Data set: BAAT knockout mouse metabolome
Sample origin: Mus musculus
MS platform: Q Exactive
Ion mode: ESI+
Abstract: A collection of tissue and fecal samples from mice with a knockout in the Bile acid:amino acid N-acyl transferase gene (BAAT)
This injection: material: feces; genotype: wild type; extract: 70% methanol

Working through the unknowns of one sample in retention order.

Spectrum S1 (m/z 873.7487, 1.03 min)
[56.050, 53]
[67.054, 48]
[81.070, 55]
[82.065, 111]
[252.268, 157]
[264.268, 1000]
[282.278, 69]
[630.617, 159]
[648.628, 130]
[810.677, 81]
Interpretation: Low-mass fragments fit 82.065 C5H8N+, 81.070 C6H9+, 56.050 C3H6N+. No confident formula. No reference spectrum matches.

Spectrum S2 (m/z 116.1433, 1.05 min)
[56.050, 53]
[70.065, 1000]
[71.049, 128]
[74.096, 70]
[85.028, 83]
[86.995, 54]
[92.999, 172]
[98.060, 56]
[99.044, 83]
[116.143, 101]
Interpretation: Best ion formula, uncertain: C7H18N+. The call may need more than this one scan. Some main peaks are unassigned, so the spectrum may be mixed.

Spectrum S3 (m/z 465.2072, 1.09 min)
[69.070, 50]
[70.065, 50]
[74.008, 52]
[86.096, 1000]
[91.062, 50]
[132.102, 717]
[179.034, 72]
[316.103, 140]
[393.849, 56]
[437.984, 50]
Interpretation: Ranked ion formulas (unconfirmed): C19H33N2O11+ (68% of fragment height). Assuming C19H33N2O11+: fragments: 316.103 C13H18NO8+, 179.034 C9H7O4+, 132.102 C6H14NO2+, 86.096 C5H12N+, 70.065 C4H8N+, 69.070 C5H9+. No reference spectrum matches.

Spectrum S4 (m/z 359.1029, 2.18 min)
[61.011, 63] "C2H5S+"
[72.044, 253] "C3H6NO+"
[88.022, 195] "C3H6NS+"
[99.055, 83] "C4H7N2O+"
[114.037, 81] "C5H8NS+"
[132.048, 149] "C5H10NOS+ (*CCC(=O)NCCS)"
[142.086, 156] "C7H12NO2+"
[159.059, 70] "C6H11N2OS+"
[184.097, 85] "C9H14NO3+"
[261.126, 1000] "C11H21N2O3S+ (*CC(C)(C)C(O)C(=O)NCCC(=O)NCCS)"
Interpretation: [M+H]+ of C11H23N2O7PS, probably Phosphopantetheine, CC(C)(COP(=O)(O)O)C(O)C(=O)NCCC(=O)NCCS. Class: Organic phosphoric acids and derivatives. Estimated probability 0.80.
Chance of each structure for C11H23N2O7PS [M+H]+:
0.80 Phosphopantetheine, CC(C)(COP(=O)(O)O)C(O)C(=O)NCCC(=O)NCCS
0.20 other

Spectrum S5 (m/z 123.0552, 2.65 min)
[66.978, 32]
[67.054, 46] "C5H7+"
[80.049, 118] "C5H6N+"
[81.070, 35]
[95.049, 74]
[95.060, 44] "C5H7N2+"
[95.086, 38]
[96.044, 228] "C5H6NO+"
[106.073, 82]
[123.055, 1000] "C6H7N2O+ precursor"
Interpretation: [M+H]+ of C6H6N2O, probably Nicotinamide, NC(=O)c1cccnc1. Class: Pyridines and derivatives. Estimated probability 0.85.
Chance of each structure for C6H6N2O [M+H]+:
0.85 Nicotinamide, NC(=O)c1cccnc1
0.05 Isonicotinamide, NC(=O)c1ccncc1
0.10 other

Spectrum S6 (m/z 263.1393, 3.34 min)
[70.065, 1000] "C4H8N+"
[86.096, 199] "C5H12N+"
[150.059, 46]
[263.139, 240] "C14H19N2O3+ precursor"
Interpretation: Best ion formula, uncertain: C14H19N2O3+. Estimated probability 0.80.

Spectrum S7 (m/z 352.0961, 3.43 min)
[70.065, 117] "C4H8N+"
[85.040, 191] "C3H5N2O+"
[130.049, 143] "C5H8NO3+"
[134.060, 193] "C8H8NO+"
[146.060, 182] "C9H8NO+"
[177.032, 193]
[178.032, 766] "C9H8NOS+"
[205.043, 138] "C10H9N2OS+"
[206.027, 662] "C10H8NO2S+"
[334.085, 1000] "C15H16N3O4S+"
Interpretation: Best ion formula, uncertain: C15H18N3O5S+. Estimated probability 0.76.

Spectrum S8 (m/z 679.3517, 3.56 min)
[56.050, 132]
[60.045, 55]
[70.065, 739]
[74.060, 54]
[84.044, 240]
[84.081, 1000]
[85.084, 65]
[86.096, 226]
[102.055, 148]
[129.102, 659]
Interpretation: Low-mass fragments fit 129.102 C6H13N2O+, 102.055 C4H8NO2+, 86.096 C5H12N+, 84.081 C5H10N+, 84.044 C4H6NO+, 74.060 C3H8NO+, 70.065 C4H8N+, 60.045 C2H6NO+, 56.050 C3H6N+. No confident formula. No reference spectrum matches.

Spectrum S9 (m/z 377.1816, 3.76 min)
[57.034, 179] "C3H5O+"
[69.033, 219] "C4H5O+"
[86.096, 266] "C5H12N+"
[99.044, 92] "C5H7O2+"
[143.118, 176] "C7H15N2O+"
[171.113, 89] "C8H15N2O2+"
[172.087, 460] "C10H10N3+"
[207.080, 162] "C15H11O+"
[216.076, 273] "C11H10N3O2+"
[243.087, 1000] "C12H11N4O2+"
Interpretation: Best ion formula, uncertain: C18H25N4O5+. Estimated probability 0.70.

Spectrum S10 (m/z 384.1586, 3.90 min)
[56.050, 85] "C3H6N+"
[60.045, 52] "C2H6NO+"
[103.054, 53] "C8H7+"
[104.053, 82] "C4H10NS+"
[120.081, 1000] "C8H10N+"
[150.058, 244] "C5H12NO2S+"
[200.257, 57]
[207.113, 165] "C11H15N2O2+"
[235.107, 203] "C12H15N2O3+"
[237.090, 226]
Interpretation: Likely Phe-Ser-Met, CSCCC(NC(=O)C(CO)NC(=O)C(N)Cc1ccccc1)C(=O)O or a close isomer (C17H25N3O5S, [M+H]+). Estimated probability 0.73.
Chance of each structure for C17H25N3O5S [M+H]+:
0.73 Phe-Ser-Met, CSCCC(NC(=O)C(CO)NC(=O)C(N)Cc1ccccc1)C(=O)O
0.27 other

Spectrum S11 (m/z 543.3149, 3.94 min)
[50.006, 52]
[70.065, 1000] "C4H8N+"
[72.081, 68] "C4H10N+"
[86.096, 179] "C5H12N+"
[173.127, 81]
[207.771, 68]
[238.966, 65]
[246.895, 67]
[300.278, 73]
[408.224, 177] "C19H30N5O5+"
Interpretation: Likely formula C24H42N6O8 ([M+H]+, ion C24H43N6O8+). This scan alone may not settle the call. Estimated probability 0.79.

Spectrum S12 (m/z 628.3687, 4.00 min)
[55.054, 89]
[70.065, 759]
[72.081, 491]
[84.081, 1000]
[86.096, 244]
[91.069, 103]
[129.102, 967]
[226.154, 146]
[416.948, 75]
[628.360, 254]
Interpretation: Low-mass fragments fit 129.102 C6H13N2O+, 86.096 C5H12N+, 84.081 C5H10N+, 72.081 C4H10N+, 70.065 C4H8N+, 55.054 C4H7+. No confident formula. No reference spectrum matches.

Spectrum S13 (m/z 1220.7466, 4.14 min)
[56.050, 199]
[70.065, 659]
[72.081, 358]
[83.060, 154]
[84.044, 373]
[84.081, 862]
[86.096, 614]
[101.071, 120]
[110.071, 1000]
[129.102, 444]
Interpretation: Low-mass fragments fit 129.102 C6H13N2O+, 110.071 C5H8N3+, 101.071 C4H9N2O+, 86.096 C5H12N+, 84.081 C5H10N+, 84.044 C4H6NO+, 83.060 C4H7N2+, 72.081 C4H10N+, 70.065 C4H8N+, 56.050 C3H6N+. No confident formula. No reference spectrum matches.

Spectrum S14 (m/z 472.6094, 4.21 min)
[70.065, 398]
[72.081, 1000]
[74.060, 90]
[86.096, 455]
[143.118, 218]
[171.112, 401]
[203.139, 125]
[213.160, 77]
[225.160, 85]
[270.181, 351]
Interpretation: Low-mass fragments fit 171.112 C8H15N2O2+, 143.118 C7H15N2O+, 86.096 C5H12N+, 74.060 C3H8NO+, 72.081 C4H10N+, 70.065 C4H8N+. No confident formula. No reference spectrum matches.

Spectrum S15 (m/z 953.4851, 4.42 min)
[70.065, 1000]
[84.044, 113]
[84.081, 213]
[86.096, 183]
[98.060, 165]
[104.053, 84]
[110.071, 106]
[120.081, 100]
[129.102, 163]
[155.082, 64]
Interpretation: Low-mass fragments fit 129.102 C6H13N2O+, 120.081 C8H10N+, 110.071 C5H8N3+, 98.060 C5H8NO+, 86.096 C5H12N+, 84.081 C5H10N+, 84.044 C4H6NO+, 70.065 C4H8N+. No confident formula. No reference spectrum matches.
